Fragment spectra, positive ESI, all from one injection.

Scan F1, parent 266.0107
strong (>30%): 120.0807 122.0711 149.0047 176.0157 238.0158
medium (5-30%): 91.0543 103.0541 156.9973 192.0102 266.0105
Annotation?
Probably not a sample metabolite as such: iron adduct ion, FeC10H12NO4+. It comes off at 88 s.

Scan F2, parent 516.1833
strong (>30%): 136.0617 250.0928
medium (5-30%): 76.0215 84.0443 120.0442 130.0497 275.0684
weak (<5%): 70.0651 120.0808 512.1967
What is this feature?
Best ion formula, uncertain: C22H26N7O8+. It comes off at 85 s.
Assigned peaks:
  275.0684 C16H9N3O2+•
  136.0617 C5H6N5+
  130.0497 C5H8NO3+
  120.0442 C7H6NO+
  84.0443 C4H6NO+
  70.0651 C4H8N+

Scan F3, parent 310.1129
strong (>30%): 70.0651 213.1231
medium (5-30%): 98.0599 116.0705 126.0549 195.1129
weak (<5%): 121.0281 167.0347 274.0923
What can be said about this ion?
[M+H]+ of C11H19NO9; probably N-acetylneuraminate, CC(=O)NC1C(O)CC(O)(C(=O)O)OC1C(O)C(O)CO or a near isomer. Class: Organooxygen compounds. It comes off at 91 s.
Ranked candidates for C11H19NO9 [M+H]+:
  Aceneuramic acid, CC(=O)NC(C(O)CC(=O)C(=O)O)C(O)C(O)C(O)CO: 0.30
  N-acetylneuraminate, CC(=O)NC1C(O)CC(O)(C(=O)O)OC1C(O)C(O)CO: 0.30
  9-O-acetylneuraminic acid, CC(=O)OCC(O)C(O)C1OC(O)(C(=O)O)CC(O)C1N: 0.07
  CC(=O)NC1C(O)CC(O)(C(=O)O)OC(C(O)CO)C1O: 0.04
  CC(=O)NC1C(C(=O)O)OC(C(O)C(O)CO)C(O)C1O: 0.04
  other: 0.25
Assigned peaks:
  274.0923 C11H16NO7+ (loss of 2 H2O)
  126.0549 C6H8NO2+
  116.0705 C5H10NO2+
  98.0599 C5H8NO+
  70.0651 C4H8N+

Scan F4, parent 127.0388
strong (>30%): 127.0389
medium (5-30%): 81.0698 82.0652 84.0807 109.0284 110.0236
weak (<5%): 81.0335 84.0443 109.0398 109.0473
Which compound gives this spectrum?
Neutral losses: H2O to 109.0284, CH2O2 to 81.0335. By mass alone: 109.0284 C6H5O2+, 81.0335 C5H5O+. Formula: undetermined. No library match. It comes off at 94 s.

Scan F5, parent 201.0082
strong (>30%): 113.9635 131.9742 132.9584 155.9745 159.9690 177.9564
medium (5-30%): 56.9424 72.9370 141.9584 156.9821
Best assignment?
Likely inorganic or metal-containing ion. It comes off at 89 s.

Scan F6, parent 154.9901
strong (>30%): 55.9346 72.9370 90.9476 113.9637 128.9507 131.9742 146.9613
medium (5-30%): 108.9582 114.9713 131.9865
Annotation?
Likely inorganic or metal-containing ion. It comes off at 92 s.

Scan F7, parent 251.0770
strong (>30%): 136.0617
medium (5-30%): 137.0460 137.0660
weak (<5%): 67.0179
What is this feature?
The ion is C10H11N4O4+. This ion alone may not settle the call. It comes off at 85 s.

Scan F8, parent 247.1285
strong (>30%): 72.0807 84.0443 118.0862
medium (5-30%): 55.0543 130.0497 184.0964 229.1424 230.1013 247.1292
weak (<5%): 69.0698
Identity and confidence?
Likely gamma-glutamylvaline, CC(C)C(NC(=O)CCC(N)C(=O)O)C(=O)O (C10H18N2O5, [M+H]+). Class: Carboxylic acids and derivatives. It comes off at 91 s.
Ranked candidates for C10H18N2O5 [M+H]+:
  gamma-glutamylvaline, CC(C)C(NC(=O)CCC(N)C(=O)O)C(=O)O: 0.71
  2-amino-5-[[(1S)-1-carboxybutyl]amino]-5-oxopentanoic acid, CCCC(NC(=O)CCC(N)C(=O)O)C(=O)O: 0.04
  other: 0.25
Assigned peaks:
  247.1292 C10H19N2O5+ (precursor)
  230.1013 C10H16NO5+ (loss of NH3)
  184.0964 C9H14NO3+ (loss of CH5NO2)
  130.0497 C5H8NO3+ (piece *C(=O)CCC(N)C(=O)O)
  118.0862 C5H12NO2+ (piece *NC(C(=O)O)C(C)C)
  84.0443 C4H6NO+
  72.0807 C4H10N+ valine immonium
  55.0543 C4H7+

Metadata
Sample origin: Mus musculus
Acquired on: Q Exactive
Sample: extract: 70% methanol; material: liver
Data set: BAAT knockout mouse metabolome
Tags: Mouse, bile acid, BAAT
